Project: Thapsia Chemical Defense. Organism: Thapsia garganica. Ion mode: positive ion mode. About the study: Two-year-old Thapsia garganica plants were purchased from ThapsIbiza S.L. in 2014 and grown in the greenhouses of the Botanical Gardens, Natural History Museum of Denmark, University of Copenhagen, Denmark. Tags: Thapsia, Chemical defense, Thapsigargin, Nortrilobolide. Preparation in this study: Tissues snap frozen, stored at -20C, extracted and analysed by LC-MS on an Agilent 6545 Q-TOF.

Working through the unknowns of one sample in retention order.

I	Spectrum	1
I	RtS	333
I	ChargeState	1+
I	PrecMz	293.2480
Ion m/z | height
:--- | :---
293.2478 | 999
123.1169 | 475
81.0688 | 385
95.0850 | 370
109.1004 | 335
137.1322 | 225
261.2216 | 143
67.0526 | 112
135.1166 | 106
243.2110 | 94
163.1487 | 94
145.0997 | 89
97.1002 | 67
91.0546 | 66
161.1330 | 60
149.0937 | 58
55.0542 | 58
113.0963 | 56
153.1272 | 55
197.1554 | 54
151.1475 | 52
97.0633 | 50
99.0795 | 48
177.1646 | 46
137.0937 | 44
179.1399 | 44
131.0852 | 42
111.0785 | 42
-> A weak lead: FA 18:3 methyl ester, C19H32O2, [M+H]+.
Assigned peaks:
- 293.2478 precursor
- 261.2216 C18H29O+ (loss of CH4O)
- 243.2110 C18H27+ (loss of CH6O2)
- 163.1487 C12H19+ (loss of C7H14O2)
- 161.1330 C12H17+ (loss of C7H16O2)
- 153.1272 C10H17O+ (loss of C9H16O)
- 151.1475 C11H19+ (loss of C8H14O2)
- 145.0997 C11H13+ (loss of C8H20O2)
- 137.1322 C10H17+ (loss of C9H16O2)
- 135.1166 C10H15+ (loss of C9H18O2)
- 131.0852 C10H11+ (loss of C9H22O2)
- 123.1169 C9H15+ (loss of C10H18O2)
- 113.0963 C7H13O+ (loss of C12H20O)
- 109.1004 C8H13+ (loss of C11H20O2)
- 99.0795 C6H11O+ (loss of C13H22O)
- 97.1002 C7H13+ (loss of C12H20O2)
- 95.0850 C7H11+ (loss of C12H22O2)
- 91.0546 C7H7+
- 81.0688 C6H9+
- 55.0542 C4H7+

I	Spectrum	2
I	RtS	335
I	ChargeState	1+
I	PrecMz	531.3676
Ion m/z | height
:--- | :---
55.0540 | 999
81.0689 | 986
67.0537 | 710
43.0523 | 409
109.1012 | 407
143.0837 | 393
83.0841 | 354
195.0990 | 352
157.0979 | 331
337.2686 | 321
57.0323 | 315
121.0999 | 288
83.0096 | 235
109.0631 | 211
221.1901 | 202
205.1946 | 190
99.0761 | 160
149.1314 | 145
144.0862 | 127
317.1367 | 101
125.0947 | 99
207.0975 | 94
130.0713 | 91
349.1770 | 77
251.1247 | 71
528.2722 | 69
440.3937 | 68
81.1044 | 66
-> Tentative composition C30H52NaO6+.
Assigned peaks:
- 337.2686 C19H38NaO3+ (loss of C11H14O3)
- 317.1367 C16H22NaO5+
- 251.1247 C12H20NaO4+
- 221.1901 C15H25O+
- 207.0975 C10H16NaO3+
- 205.1946 C15H25+
- 195.0990 C9H16NaO3+
- 149.1314 C11H17+
- 125.0947 C8H13O+
- 121.0999 C9H13+
- 109.1012 C8H13+
- 109.0631 C5H10NaO+
- 83.0841 C6H11+
- 83.0096 C2H4NaO2+
- 81.0689 C6H9+
- 67.0537 C5H7+
- 57.0323 C3H5O+
- 55.0540 C4H7+

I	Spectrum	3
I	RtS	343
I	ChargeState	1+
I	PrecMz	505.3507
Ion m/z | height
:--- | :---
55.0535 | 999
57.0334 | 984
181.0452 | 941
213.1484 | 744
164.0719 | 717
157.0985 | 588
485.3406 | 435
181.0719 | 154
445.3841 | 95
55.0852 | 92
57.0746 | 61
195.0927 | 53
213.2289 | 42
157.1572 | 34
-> Tentative composition C30H49O6+. This scan alone may not settle the call.

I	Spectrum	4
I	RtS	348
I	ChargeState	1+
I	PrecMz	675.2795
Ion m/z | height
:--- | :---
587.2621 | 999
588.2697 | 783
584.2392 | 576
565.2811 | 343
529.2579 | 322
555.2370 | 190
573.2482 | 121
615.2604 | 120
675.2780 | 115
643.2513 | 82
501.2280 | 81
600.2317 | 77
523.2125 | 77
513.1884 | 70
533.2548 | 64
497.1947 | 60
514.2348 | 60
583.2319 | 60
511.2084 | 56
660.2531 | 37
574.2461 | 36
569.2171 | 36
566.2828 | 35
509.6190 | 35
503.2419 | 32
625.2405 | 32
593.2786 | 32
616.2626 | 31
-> C37H40N4NaO7+; most likely C37H40N4O7 as [M+Na]+. No structure assigned. This scan alone may not settle the call.
Assigned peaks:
- 675.2780 precursor
- 643.2513 C36H36N4NaO6+ (loss of CH4O)
- 600.2317 C36H35NNaO6+ (loss of CH5N3O)
- 565.2811 C34H37N4O4+ (loss of C3H3NaO3)
Possible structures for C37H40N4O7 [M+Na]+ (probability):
- C=Cc1c(C)c2cc3nc(c(C(=O)C(=O)OC)c4[nH]c(cc5nc(cc1[nH]2)C(C)=C5CC)c(C)c4C(=O)OC)C(CCC(=O)OC)C3C (0.25)
- C=Cc1c(C)c2cc3nc(c4c5nc(cc6[nH]c(cc1[nH]2)c(C)c6CC)C(C)=C5C(=O)OC4(OC)C(=O)OC)C(CCC(=O)OC)C3C (0.11)
- none of these (0.64)

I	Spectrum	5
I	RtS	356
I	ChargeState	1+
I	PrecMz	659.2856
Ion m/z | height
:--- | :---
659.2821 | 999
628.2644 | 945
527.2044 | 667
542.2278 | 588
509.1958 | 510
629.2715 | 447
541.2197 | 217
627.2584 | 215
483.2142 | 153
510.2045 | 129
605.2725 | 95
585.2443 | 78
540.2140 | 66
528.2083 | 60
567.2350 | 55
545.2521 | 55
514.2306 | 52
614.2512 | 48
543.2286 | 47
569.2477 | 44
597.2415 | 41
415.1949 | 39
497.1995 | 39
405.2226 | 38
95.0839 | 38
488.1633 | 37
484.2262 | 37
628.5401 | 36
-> C37H40N4NaO6+; most likely C37H40N4O6 as [M+Na]+. No structure assigned. Likely class: Tetrapyrroles and derivatives.
Assigned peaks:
- 659.2821 precursor
- 629.2715 C36H38N4NaO5+ (loss of CH2O)
- 628.2644 C36H37N4NaO5+•
- 627.2584 C36H36N4NaO5+ (loss of CH4O)
- 597.2415 C35H34N4NaO4+ (loss of C2H6O2)
Possible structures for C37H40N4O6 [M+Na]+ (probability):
- C=CC1=C(C)C2=CC3=NC(=C(CC(=O)OC)C4=NC(=CC5=NC(=CC1=N2)C(C)=C5CC)C(C)=C4C(=O)OC)C(CCC(=O)OC)C3C (0.19)
- C=Cc1c2[nH]c(c1C)C=C1NC(=C3c4[nH]c(c(C)c4C(=O)C3C(=O)OC)C=c3[nH]c(c(C=O)c3CC)=C2)C(CCC(=O)OCC)C1C (0.19)
- none of these (0.62)

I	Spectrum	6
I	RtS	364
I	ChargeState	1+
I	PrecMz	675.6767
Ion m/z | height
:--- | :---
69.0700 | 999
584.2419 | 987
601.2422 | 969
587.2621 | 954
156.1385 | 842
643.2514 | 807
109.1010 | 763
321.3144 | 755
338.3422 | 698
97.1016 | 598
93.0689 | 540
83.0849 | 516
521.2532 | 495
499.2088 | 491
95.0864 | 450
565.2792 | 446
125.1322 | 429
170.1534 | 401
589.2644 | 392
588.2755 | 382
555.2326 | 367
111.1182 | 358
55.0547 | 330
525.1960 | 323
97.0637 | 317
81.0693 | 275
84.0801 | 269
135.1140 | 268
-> Ion formula C44H87N2O2+; adduct and structure open. This ion alone may not settle the call.

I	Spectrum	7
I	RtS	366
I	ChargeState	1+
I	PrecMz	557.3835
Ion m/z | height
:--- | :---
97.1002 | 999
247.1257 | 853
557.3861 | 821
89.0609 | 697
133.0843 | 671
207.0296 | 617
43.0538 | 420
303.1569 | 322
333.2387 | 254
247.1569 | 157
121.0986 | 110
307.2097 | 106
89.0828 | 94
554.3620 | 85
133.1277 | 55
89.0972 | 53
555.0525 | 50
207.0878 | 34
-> Small ions: 97.1002 C7H13+, 43.0538 C3H7+.

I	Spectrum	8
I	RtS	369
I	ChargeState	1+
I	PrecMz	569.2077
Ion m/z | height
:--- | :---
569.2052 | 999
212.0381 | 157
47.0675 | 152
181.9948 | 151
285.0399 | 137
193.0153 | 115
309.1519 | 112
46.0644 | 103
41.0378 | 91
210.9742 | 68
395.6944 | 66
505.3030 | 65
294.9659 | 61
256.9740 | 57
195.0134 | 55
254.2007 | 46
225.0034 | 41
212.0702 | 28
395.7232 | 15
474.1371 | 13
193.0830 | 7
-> [M+H]+ of C30H33ClN2O7; best candidate, uncertain: CCC(=O)c1ccc(Cl)cc1-c1cc(=O)n(C(CCOC(C)(C)C)C(=O)Nc2ccc(C(=O)O)cc2)cc1OC. This scan alone may not settle the call.
Assigned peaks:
- 569.2052 precursor
- 309.1519 C23H19N+•
- 254.2007 C19H26+•
- 225.0034 C9H5O7+
- 212.0702 C13H10NO2+
- 212.0381 C14H9Cl+•
- 210.9742 C4H4ClN2O6+
- 193.0153 C9H6ClN2O+
- 46.0644 C2H8N+
- 41.0378 C3H5+
Possible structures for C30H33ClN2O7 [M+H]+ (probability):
- CCC(=O)c1ccc(Cl)cc1-c1cc(=O)n(C(CCOC(C)(C)C)C(=O)Nc2ccc(C(=O)O)cc2)cc1OC (0.56)
- none of these (0.44)

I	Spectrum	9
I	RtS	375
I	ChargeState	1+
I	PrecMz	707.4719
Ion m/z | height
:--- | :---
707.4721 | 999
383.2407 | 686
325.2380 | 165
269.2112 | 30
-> Tentative composition C38H68NaO10+. This ion alone may not settle the call.
Assigned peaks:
- 707.4721 precursor
- 325.2380 C19H33O4+
- 269.2112 C16H29O3+

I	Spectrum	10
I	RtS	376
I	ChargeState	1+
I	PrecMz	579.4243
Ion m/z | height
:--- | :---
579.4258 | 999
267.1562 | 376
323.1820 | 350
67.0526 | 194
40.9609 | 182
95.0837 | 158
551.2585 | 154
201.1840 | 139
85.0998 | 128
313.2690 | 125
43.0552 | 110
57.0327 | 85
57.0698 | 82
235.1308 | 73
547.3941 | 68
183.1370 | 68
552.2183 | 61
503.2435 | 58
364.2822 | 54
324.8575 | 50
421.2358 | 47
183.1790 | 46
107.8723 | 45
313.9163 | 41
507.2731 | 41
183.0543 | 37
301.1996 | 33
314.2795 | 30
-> Neutral losses: CH4O to 547.3941. Small ions: 85.0998 C6H13+, 57.0698 C4H9+, 57.0327 C3H5O+, 43.0552 C3H7+.

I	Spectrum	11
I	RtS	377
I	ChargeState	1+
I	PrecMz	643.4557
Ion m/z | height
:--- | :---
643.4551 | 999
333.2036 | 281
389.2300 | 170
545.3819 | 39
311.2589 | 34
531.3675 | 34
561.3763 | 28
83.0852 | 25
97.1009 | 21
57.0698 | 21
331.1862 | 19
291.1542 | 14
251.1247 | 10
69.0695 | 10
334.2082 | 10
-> Small ions: 97.1009 C7H13+, 83.0852 C6H11+, 57.0698 C4H9+.

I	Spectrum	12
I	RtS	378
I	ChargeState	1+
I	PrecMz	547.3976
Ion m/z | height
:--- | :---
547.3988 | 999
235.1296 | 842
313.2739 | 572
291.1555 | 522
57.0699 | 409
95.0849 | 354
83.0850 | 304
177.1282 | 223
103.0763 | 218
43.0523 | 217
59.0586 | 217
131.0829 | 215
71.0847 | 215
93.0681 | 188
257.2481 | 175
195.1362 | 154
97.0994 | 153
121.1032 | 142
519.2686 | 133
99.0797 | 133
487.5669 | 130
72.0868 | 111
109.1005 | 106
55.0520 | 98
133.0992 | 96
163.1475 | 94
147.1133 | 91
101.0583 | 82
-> Tentative composition C33H55O6+. The call may need more than this one scan.

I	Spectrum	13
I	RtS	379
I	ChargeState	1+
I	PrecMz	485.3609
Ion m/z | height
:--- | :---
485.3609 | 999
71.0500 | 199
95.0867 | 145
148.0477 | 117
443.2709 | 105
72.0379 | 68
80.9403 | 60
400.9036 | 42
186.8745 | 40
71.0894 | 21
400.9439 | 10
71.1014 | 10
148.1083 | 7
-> Tentative composition C29H50NaO4+. This ion alone may not settle the call.

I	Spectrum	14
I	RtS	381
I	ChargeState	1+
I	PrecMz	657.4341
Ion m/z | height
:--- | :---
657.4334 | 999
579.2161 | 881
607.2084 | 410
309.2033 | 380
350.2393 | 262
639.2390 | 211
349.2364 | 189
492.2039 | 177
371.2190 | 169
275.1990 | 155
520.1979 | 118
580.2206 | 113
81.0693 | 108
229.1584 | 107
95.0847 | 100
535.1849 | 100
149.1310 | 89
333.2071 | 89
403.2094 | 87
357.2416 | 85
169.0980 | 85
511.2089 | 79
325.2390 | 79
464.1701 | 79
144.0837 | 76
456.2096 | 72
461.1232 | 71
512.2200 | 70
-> Tentative composition C37H62NaO8+. This scan alone may not settle the call.

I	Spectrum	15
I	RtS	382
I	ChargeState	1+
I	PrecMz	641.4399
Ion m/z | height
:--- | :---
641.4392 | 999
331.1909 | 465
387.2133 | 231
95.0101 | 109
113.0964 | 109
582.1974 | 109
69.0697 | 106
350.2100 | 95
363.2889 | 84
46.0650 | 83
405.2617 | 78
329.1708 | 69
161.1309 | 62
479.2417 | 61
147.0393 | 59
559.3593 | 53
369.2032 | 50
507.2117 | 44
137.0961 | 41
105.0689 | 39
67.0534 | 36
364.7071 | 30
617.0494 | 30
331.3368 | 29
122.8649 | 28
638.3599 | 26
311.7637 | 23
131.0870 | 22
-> Small ions: 113.0964 C7H13O+, 69.0697 C5H9+, 67.0534 C5H7+, 46.0650 C2H8N+.

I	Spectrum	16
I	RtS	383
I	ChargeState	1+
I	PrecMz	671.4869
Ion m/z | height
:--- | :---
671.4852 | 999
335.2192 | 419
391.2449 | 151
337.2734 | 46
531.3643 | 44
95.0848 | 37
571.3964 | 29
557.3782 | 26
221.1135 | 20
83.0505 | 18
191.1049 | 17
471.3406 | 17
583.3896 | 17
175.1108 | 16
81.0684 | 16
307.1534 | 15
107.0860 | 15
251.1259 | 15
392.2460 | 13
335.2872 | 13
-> Tentative composition C39H68NaO7+. This scan alone may not settle the call.
Assigned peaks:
- 671.4852 precursor
- 571.3964 C33H56NaO6+ (loss of C6H12O)
- 557.3782 C32H54NaO6+ (loss of C7H14O)
- 471.3406 C28H48NaO4+
- 337.2734 C21H37O3+
- 221.1135 C11H18NaO3+
- 95.0848 C7H11+
Possible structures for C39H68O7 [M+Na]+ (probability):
- Uvaricin, CCCCCCCCCCC(OC(C)=O)C1CCC(C2CCC(C(O)CCCCCCCCCCCCC3=CC(C)OC3=O)O2)O1 (0.11)
- none of these (0.89)

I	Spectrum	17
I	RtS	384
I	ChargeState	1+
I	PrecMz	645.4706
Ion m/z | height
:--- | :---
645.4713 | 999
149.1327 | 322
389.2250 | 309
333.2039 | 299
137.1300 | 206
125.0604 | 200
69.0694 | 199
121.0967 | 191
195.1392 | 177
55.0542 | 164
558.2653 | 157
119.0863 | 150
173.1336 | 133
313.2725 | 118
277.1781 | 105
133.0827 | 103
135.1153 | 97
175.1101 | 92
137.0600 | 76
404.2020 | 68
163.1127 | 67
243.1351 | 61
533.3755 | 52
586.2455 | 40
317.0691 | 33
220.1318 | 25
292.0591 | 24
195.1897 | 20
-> Tentative composition C39H65O7+. This scan alone may not settle the call.
Assigned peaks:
- 645.4713 precursor
- 333.2039 C20H29O4+
- 313.2725 C19H37O3+
- 277.1781 C17H25O3+
- 175.1101 C12H15O+
- 149.1327 C11H17+
- 137.0600 C8H9O2+
- 135.1153 C10H15+
- 125.0604 C7H9O2+
- 119.0863 C9H11+
- 69.0694 C5H9+
- 55.0542 C4H7+

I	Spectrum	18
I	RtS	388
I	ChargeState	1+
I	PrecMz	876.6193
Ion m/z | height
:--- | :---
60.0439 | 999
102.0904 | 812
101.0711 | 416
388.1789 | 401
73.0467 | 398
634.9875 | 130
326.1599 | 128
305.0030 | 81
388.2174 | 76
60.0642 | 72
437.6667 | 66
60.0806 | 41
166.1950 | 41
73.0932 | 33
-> Small ions: 101.0711 C4H9N2O+, 60.0439 C2H6NO+.

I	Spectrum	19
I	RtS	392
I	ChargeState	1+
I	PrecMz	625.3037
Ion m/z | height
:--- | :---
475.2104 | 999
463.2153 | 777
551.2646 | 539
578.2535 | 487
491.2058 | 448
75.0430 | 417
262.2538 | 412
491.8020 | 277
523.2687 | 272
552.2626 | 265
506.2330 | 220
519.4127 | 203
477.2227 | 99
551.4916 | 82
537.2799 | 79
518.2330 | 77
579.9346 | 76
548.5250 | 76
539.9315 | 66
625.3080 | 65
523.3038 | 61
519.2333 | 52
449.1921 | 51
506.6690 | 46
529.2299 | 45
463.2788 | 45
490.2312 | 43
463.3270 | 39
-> C36H41N4O6+; most likely C36H40N4O6 as [M+H]+. No structure assigned. Likely class: Tetrapyrroles and derivatives. This scan alone may not settle the call.
Assigned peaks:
- 552.2626 C34H36N2O5+•
- 551.2646 C33H35N4O4+ (loss of C3H6O2)
- 529.2299 C31H33N2O6+ (loss of C5H8N2)
- 523.3038 C33H39N4O2+ (loss of C3H2O4)
- 523.2687 C32H35N4O3+ (loss of C4H6O3)
- 518.2330 C34H32NO4+ (loss of C2H9N3O2)
- 506.2330 C33H32NO4+ (loss of C3H9N3O2)
- 491.2058 C30H27N4O3+ (loss of C6H14O3)
- 490.2312 C28H32N3O5+ (loss of C8H9NO)
- 477.2227 C29H33O6+ (loss of C7H8N4)
- 463.2153 C34H27N2+ (loss of C2H14N2O6)
- 449.1921 C27H29O6+ (loss of C9H12N4)
- 262.2538 C18H32N+
- 75.0430 C3H7O2+
Possible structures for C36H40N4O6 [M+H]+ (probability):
- CCC1c2cc3[nH]c4c(c3C)C(=O)C(C(=O)OC)c4c3nc(cc4[nH]c(cc(n2)C1C)c(C(C)=O)c4C)C(C)C3CCC(=O)OC (0.22)
- COC(=O)CCc1c2[nH]c(c1C)C=c1[nH]c(c(C)c1C(C)=O)=Cc1[nH]c(c(C)c1C(C)=O)C=c1[nH]c(c(CCC(=O)OC)c1C)=C2 (0.11)
- COC(=O)CCC1=C(C)c2cc3[nH]c(cc3C)cc3[nH]c(cc4nc(cc1n2)C(CCC(=O)OC)=C4C)c(CCC(=O)OC)c3C (0.09)
- none of these (0.58)
